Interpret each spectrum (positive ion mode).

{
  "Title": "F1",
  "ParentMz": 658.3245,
  "peak_list": [[126.0212, 17, "C2H8NO3S+"], [157.1019, 3], [159.1167, 4], [171.1170, 3], [175.1116, 2], [177.1272, 2], [185.1329, 2], [189.1266, 2], [208.0630, 7, "C7H14NO4S+"], [211.1479, 3], [215.1423, 2], [217.1574, 3], [227.1417, 2], [229.1582, 5, "C16H21O+"], [239.1786, 2], [253.1585, 3], [257.1898, 3], [302.1447, 2], [317.2256, 7, "C24H29+"], [318.2304, 2], [335.2362, 41, "C24H31O+"], [336.2402, 9], [337.2422, 2], [342.1725, 3], [353.2468, 54, "C24H33O2+"], [354.2509, 16], [371.2574, 6, "C24H35O3+"], [372.2608, 2], [460.2503, 30, "C26H38NO4S+"], [461.2532, 10], [462.2520, 3], [478.2607, 100, "C26H40NO5S+"], [479.2635, 30], [480.2627, 8], [496.2710, 10, "C26H42NO6S+"], [497.2748, 4]]
}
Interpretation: C32H52NO11S+; most likely C32H51NO11S as [M+H]+. No structure assigned. Likely class: Steroids and steroid derivatives. Retention 4.6 min.
Candidates for C32H51NO11S [M+H]+, with the chance of each: CC(CCC(=O)NCCS(=O)(=O)O)C1CCC2C3C(OC4OC(CO)C(O)C(O)C4O)CC4=CC(=O)CCC4(C)C3CCC12C (in silico), p=0.15; something else, p=0.85

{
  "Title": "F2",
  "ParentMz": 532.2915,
  "peak_list": [[126.0221, 28, "C2H8NO3S+"], [148.0036, 52], [159.1171, 7, "C12H15+"], [180.1015, 10, "C10H14NO2+"], [197.1321, 6, "C15H17+"], [199.1456, 6], [208.0636, 19, "C7H14NO4S+"], [211.1503, 8, "C13H23S+"], [213.1649, 9], [227.1417, 12, "C16H19O+"], [239.1750, 5], [241.1568, 5], [262.1780, 15], [317.2265, 8, "C24H29+"], [319.2414, 15, "C24H31+"], [333.2190, 7], [335.2361, 23, "C24H31O+"], [337.2516, 47, "C24H33O+"], [338.2570, 13], [347.1838, 11], [351.2300, 8, "C24H31O2+"], [352.1591, 5], [352.2362, 6], [353.2457, 9, "C24H33O2+"], [370.1657, 16], [402.1898, 8], [460.2517, 15, "C26H38NO4S+ loss of H8O4"], [461.2545, 5], [462.2663, 100], [463.2686, 26], [464.2674, 6, "C22H42NO7S+ loss of C4H4O"], [472.1953, 11], [476.2468, 5], [478.2605, 15, "C26H40NO5S+ loss of 3 H2O"], [480.2725, 11], [518.2269, 9]]
}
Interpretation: Ion formula probably C26H46NO8S+. Likely class: Steroids and steroid derivatives. This scan alone may not settle the call. Retention 4.5 min.
Candidates for C26H45NO8S [M+H]+, with the chance of each: CC(CCC(=O)NCCS(=O)(=O)O)C1CCC2C3C(O)CC4C(O)C(O)CCC4(C)C3CC(O)C12C, p=0.07; CC(CCC(=O)NCCS(=O)(=O)O)C1CCC2(O)C3C(O)CC4CC(O)CC(O)C4(C)C3CCC12C, p=0.05; CC(CCC(=O)NCCS(=O)(=O)O)C1CCC2C3C(O)C(O)C4CC(O)CCC4(C)C3CC(O)C12C (in silico), p=0.03; something else, p=0.85

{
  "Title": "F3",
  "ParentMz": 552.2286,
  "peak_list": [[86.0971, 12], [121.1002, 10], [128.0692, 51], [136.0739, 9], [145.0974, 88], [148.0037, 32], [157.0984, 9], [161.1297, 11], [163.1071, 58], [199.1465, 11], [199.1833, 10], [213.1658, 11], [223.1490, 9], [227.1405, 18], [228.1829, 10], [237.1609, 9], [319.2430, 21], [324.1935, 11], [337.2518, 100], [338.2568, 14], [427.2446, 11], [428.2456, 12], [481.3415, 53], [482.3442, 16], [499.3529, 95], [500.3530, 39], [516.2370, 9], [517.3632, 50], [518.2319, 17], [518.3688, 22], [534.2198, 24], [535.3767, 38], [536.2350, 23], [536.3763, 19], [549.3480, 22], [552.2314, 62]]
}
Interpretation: By mass alone: 163.1071 C6H15N2O3+, 121.1002 C9H13+, 86.0971 C5H12N+. Retention 4.6 min.

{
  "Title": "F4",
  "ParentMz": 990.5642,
  "peak_list": [[173.0901, 6], [199.1783, 5], [227.1758, 25, "C12H23N2O2+"], [256.1410, 8], [261.1228, 6, "C14H17N2O3+"], [284.1406, 24, "C18H20O3+•"], [285.1390, 4], [306.1436, 8, "C15H20N3O4+"], [326.2431, 35, "C17H32N3O3+"], [327.2442, 5], [345.2145, 4], [362.2060, 7], [376.2248, 8], [385.1896, 9], [390.2356, 7], [397.3198, 5, "C26H41N2O+"], [403.1973, 100], [404.1999, 22], [405.2020, 4], [425.3112, 23], [426.3188, 6], [444.2851, 7], [447.2865, 5], [461.3146, 4], [475.2865, 8], [489.3055, 24], [490.3143, 7], [560.3834, 11], [566.2608, 31], [567.2623, 14], [588.3716, 35], [589.3783, 9], [665.3287, 5], [685.4302, 5], [771.3965, 6], [990.5652, 36, "C51H76N9O11+ (precursor)"]]
}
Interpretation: Ion formula probably C51H76N9O11+. Retention 4.6 min.

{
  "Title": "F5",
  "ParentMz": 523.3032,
  "peak_list": [[85.0282, 12, "C4H5O2+"], [95.0860, 3, "C7H11+"], [97.1011, 3, "C7H13+"], [107.0849, 3], [109.1012, 4, "C8H13+"], [110.0698, 5], [120.0790, 5], [123.1164, 4, "C9H15+"], [126.0213, 23, "C2H8NO3S+"], [127.0237, 4], [135.1166, 6, "C10H15+"], [144.1019, 11, "C7H14NO2+"], [145.0985, 5], [148.0038, 4], [156.0749, 8], [162.1115, 5, "C7H16NO3+"], [175.1478, 4, "C13H19+"], [191.1785, 10, "C14H23+"], [201.1617, 4], [208.2059, 3], [209.1898, 6, "C14H25O+"], [219.1749, 4, "C15H23O+"], [237.1853, 14, "C15H25O2+"], [255.1947, 4, "C15H27O3+"], [273.2031, 5], [311.2192, 9], [321.2037, 8], [339.2189, 6, "C16H35O5S+"], [344.1882, 13, "C17H30NO4S+"], [362.1993, 12, "C17H32NO5S+"], [363.2046, 4], [397.3068, 10, "C22H41N2O4+"], [398.2904, 81, "C22H40NO5+"], [399.2917, 23], [521.3325, 3], [523.3047, 100, "C24H47N2O8S+ (precursor)"]]
}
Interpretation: C24H47N2O8S+; most likely C24H46N2O8S as [M+H]+. No structure assigned. This scan alone may not settle the call. Retention 4.7 min.
Candidates for C24H46N2O8S [M+H]+, with the chance of each: C[N+](C)(C)CC(CC(=O)[O-])OC(=O)CCCCCCCCCCCCCC(=O)NCCS(=O)(=O)O (in silico), p=0.18; something else, p=0.82

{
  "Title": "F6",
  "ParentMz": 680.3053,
  "peak_list": [[126.0207, 7], [148.0033, 51], [150.0011, 3], [159.1153, 2], [208.0631, 5, "C7H14NO4S+"], [209.1334, 3], [227.1431, 6], [319.2411, 7], [335.2365, 4], [336.2401, 3], [337.2523, 36], [338.2561, 10], [353.2484, 4], [354.1762, 3], [392.2534, 4], [393.2433, 3], [460.2537, 3], [462.2664, 100], [463.2705, 27], [464.2673, 10, "C22H42NO7S+"], [465.2636, 2], [478.2629, 9], [479.2668, 4], [480.2747, 18], [481.2748, 4], [498.2843, 5], [500.2417, 29, "C26H39NNaO5S+"], [501.2470, 9], [502.2408, 3], [518.2531, 99, "C26H41NNaO6S+"], [519.2562, 25], [520.2552, 8], [534.2233, 3], [555.2938, 16], [556.2967, 6], [680.3031, 12, "C32H51NNaO11S+ (precursor)"]]
}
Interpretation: Ion formula probably C32H51NNaO11S+. Retention 4.6 min.

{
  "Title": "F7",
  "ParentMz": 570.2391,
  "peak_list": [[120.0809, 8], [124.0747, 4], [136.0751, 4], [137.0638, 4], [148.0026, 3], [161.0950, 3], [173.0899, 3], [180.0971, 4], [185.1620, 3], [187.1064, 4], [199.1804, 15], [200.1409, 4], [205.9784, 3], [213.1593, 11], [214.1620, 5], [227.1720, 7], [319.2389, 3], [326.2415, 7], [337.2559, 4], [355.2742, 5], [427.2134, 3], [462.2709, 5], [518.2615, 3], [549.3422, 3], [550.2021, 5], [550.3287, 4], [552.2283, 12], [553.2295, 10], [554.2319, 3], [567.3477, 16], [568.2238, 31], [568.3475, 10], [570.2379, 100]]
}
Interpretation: Precursor loses H2O to 552.2283. By mass alone: 120.0809 C8H10N+. Retention 4.6 min.

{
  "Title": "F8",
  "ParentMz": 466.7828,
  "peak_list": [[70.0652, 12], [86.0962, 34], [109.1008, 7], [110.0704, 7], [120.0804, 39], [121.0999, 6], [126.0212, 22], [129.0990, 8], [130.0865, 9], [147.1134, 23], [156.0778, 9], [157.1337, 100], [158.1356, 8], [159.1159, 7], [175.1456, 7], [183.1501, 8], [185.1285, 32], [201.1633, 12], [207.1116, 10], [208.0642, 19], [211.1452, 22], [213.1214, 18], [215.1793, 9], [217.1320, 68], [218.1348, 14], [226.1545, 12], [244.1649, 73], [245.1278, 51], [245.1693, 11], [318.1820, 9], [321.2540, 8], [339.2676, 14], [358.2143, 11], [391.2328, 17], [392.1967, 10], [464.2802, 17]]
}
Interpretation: By mass alone: 159.1159 C12H15+, 157.1337 C8H17N2O+, 130.0865 C6H12NO2+, 120.0804 C8H10N+, 110.0704 C5H8N3+, 109.1008 C8H13+, 86.0962 C5H12N+, 70.0652 C4H8N+. Retention 4.4 min.

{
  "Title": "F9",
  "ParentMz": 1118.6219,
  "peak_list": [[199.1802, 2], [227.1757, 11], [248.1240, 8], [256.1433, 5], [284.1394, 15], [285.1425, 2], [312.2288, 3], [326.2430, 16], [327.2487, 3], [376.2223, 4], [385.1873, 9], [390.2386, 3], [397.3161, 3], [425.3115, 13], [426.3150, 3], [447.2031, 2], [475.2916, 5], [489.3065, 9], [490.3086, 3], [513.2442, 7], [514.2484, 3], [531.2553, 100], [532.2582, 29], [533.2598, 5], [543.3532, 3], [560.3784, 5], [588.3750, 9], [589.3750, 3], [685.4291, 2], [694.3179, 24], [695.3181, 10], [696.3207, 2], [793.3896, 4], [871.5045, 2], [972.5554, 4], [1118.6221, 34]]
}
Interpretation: Ion formula probably C56H84N11O13+. Some main peaks are unassigned, so the spectrum may be mixed. Retention 4.5 min.

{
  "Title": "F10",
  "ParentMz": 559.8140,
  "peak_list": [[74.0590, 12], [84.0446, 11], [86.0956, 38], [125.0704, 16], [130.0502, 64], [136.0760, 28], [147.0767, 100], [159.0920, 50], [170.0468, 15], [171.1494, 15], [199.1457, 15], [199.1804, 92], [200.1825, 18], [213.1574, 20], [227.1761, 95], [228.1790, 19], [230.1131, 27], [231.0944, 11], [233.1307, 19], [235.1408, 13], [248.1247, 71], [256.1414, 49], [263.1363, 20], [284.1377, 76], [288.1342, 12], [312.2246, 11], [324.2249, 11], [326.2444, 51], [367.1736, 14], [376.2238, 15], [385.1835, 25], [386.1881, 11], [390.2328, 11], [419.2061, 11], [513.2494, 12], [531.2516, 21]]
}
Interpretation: By mass alone: 171.1494 C9H19N2O+, 159.0920 C10H11N2+, 136.0760 C8H10NO+, 130.0502 C5H8NO3+, 86.0956 C5H12N+, 84.0446 C4H6NO+. Retention 4.5 min.

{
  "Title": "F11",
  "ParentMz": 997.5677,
  "peak_list": [[173.0917, 3], [189.0843, 5], [228.1328, 10], [256.1425, 22], [258.1105, 4], [284.1395, 42, "C16H18N3O2+"], [285.1465, 8], [324.2260, 5, "C13H26N9O+"], [355.2122, 6], [357.1760, 5], [371.1909, 9], [372.1878, 3], [383.2077, 37], [384.2107, 9], [389.2033, 12], [483.2700, 3], [488.2709, 8], [496.2898, 11], [497.2926, 3], [510.3045, 3], [511.2682, 25], [512.2662, 4], [609.3757, 15], [610.3701, 3], [624.3489, 3], [640.3097, 19], [641.3083, 6], [674.3500, 3], [737.4341, 9], [753.3937, 5], [771.4020, 100], [772.4050, 45], [773.4103, 11], [866.4796, 8], [867.4762, 3], [997.5705, 42, "C49H77N10O12+ (precursor)"]]
}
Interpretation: Ion formula probably C49H77N10O12+. Retention 4.6 min.

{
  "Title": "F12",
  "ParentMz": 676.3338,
  "peak_list": [[126.0215, 7, "C2H8NO3S+"], [199.1473, 2], [208.0632, 9, "C7H14NO4S+"], [209.1330, 2], [225.1632, 1], [227.1426, 8, "C16H19O+"], [228.1458, 1], [229.1583, 2], [235.1478, 3], [243.1746, 2], [253.1586, 8, "C18H21O+"], [293.1899, 1], [317.2265, 9, "C24H29+"], [318.2294, 2], [335.2365, 64, "C24H31O+"], [336.2399, 18], [337.2448, 2], [352.1575, 5, "C18H26NO4S+"], [353.2470, 14, "C24H33O2+"], [354.2501, 3], [378.1722, 6, "C20H28NO4S+"], [379.1761, 2], [392.1873, 1], [408.2216, 2], [460.2507, 64], [461.2540, 20], [462.2551, 5], [478.2610, 100, "C26H40NO5S+"], [479.2641, 31], [480.2627, 8], [481.2629, 1], [496.2712, 12, "C26H42NO6S+"], [497.2750, 3], [498.2728, 1], [514.2814, 9, "C26H44NO7S+"], [515.2844, 3]]
}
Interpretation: C32H54NO12S+; most likely C32H53NO12S as [M+H]+. No structure assigned. Likely class: Steroids and steroid derivatives. Retention 4.5 min.

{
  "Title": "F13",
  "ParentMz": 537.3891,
  "peak_list": [[84.0801, 6, "C5H10N+"], [109.0745, 4], [126.0996, 3], [129.1016, 17, "C6H13N2O+"], [130.0853, 12, "C6H12NO2+"], [147.1119, 22, "C6H15N2O2+"], [148.0038, 3], [170.0922, 12], [197.1406, 5], [199.1473, 4, "C15H19+"], [209.1312, 4, "C16H17+"], [213.1631, 3, "C16H21+"], [224.1025, 6], [227.1420, 4, "C16H19O+"], [229.1541, 3, "C11H21N2O3+"], [241.1294, 19, "C12H19NO4+•"], [242.1311, 3], [295.2034, 3], [319.2401, 10], [320.2426, 5], [337.2515, 23], [338.2583, 7], [410.2880, 2, "C23H40NO5+"], [429.2365, 3], [465.3491, 3, "C30H45N2O2+ loss of H8O4"], [483.3580, 53, "C30H47N2O3+ loss of 3 H2O"], [484.3598, 24], [485.3650, 4], [501.3676, 34, "C30H49N2O4+ loss of 2 H2O"], [502.3705, 13], [517.3372, 6], [518.3401, 3], [519.3794, 25, "C30H51N2O5+ loss of H2O"], [520.3802, 8], [535.3495, 33], [537.3882, 100, "C30H53N2O6+ (precursor)"]]
}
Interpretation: Tentatively Lys-CA, CC(CCC(=O)NC(CCCCN)C(=O)O)C1CCC2C3C(O)CC4CC(O)CCC4(C)C3CC(O)C12C (C30H52N2O6, [M+H]+). Likely class: Steroids and steroid derivatives. Retention 4.7 min.
Candidates for C30H52N2O6 [M+H]+, with the chance of each: Lys-CA, CC(CCC(=O)NC(CCCCN)C(=O)O)C1CCC2C3C(O)CC4CC(O)CCC4(C)C3CC(O)C12C, p=0.54; something else, p=0.46

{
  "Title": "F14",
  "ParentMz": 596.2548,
  "peak_list": [[126.0216, 31, "C2H8NO3S+"], [145.1006, 4, "C11H13+"], [147.1160, 4, "C11H15+"], [159.1170, 11, "C12H15+"], [161.1305, 5], [171.1155, 4], [183.1149, 5], [185.1317, 6, "C14H17+"], [199.1480, 13, "C15H19+"], [208.0639, 15, "C7H14NO4S+"], [209.1317, 15, "C16H17+"], [210.1354, 4], [211.1472, 4], [213.1619, 11], [225.1623, 6, "C17H21+"], [227.1421, 32, "C16H19O+"], [227.1781, 7, "C17H23+"], [228.1468, 7], [241.1581, 4, "C17H21O+"], [243.1747, 4], [248.0929, 4], [293.2291, 4], [295.2034, 3], [295.2448, 4, "C19H35S+"], [319.2409, 32, "C24H31+"], [320.2445, 9], [337.2524, 65, "C24H33O+"], [338.2546, 16], [352.1571, 6, "C18H26NO4S+"], [462.2662, 100], [463.2699, 23], [464.2728, 13], [480.2764, 18], [481.2807, 5], [554.2454, 7, "C24H44NO9S2+ loss of C2H2O"], [572.2579, 11]]
}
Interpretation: Ion formula C26H46NO10S2+; adduct and structure open. Likely class: Steroids and steroid derivatives. Retention 4.4 min.

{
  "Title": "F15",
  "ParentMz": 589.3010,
  "peak_list": [[343.1648, 100, "C19H23N2O4+"], [344.1686, 23], [345.1710, 3], [464.2177, 4], [465.2233, 4], [466.2331, 5, "C26H32N3O5+"], [467.2394, 4], [587.2857, 3], [589.3000, 18, "C33H41N4O6+ (precursor)"]]
}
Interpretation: Tentatively C=CC1=C(C)C(CC2=NC(=Cc3[nH]c(CC4NC(=O)C(C)=C4CC)c(C)c3CCC(=O)O)C(CCC(=O)O)=C2C)NC1=O (C33H40N4O6, [M+H]+). Likely class: Tetrapyrroles and derivatives. Retention 4.4 min.
Candidates for C33H40N4O6 [M+H]+, with the chance of each: C=CC1=C(C)C(CC2=NC(=Cc3[nH]c(CC4NC(=O)C(C)=C4CC)c(C)c3CCC(=O)O)C(CCC(=O)O)=C2C)NC1=O, p=0.59; something else, p=0.41

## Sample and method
Organism or sample type: Acinonyx jubatus
Mass spectrometer: maXis
Preparation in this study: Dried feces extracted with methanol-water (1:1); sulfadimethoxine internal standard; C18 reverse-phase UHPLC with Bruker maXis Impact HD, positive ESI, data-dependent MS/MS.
Treatment: diet change to new meat diet
Material: feces
Time: Pre-transition
Method: C18 positive ESI maXis
Health: healthy
Data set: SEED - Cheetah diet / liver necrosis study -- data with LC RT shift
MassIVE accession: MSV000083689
